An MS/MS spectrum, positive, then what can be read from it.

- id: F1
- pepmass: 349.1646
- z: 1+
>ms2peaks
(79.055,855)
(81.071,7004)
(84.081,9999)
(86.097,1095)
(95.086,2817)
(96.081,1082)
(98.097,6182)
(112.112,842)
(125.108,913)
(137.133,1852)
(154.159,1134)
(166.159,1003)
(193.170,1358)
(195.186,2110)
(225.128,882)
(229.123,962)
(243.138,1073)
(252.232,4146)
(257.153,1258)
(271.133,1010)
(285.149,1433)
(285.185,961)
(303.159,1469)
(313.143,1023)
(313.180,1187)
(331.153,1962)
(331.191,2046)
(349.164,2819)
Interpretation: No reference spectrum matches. Formula: undetermined. Neutral losses: 2 H2O to 313.143, CH2O2 to 303.159, CH2O2 + H2O to 285.149. Fragments with one fitting formula: 166.159 C11H20N+, 154.159 C10H20N+, 137.133 C10H17+, 125.108 C7H13N2+, 112.112 C7H14N+, 98.097 C6H12N+, 96.081 C6H10N+, 95.086 C7H11+, 86.097 C5H12N+, 84.081 C5H10N+, 81.071 C6H9+, 79.055 C6H7+. RT 7.5 min.

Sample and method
Source given for the study: environmental samples
Instrument: Q Exactive
Preparation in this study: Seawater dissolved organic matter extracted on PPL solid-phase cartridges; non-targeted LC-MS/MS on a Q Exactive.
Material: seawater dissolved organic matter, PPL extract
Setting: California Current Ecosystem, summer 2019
Extract: PPL solid-phase extraction
Project: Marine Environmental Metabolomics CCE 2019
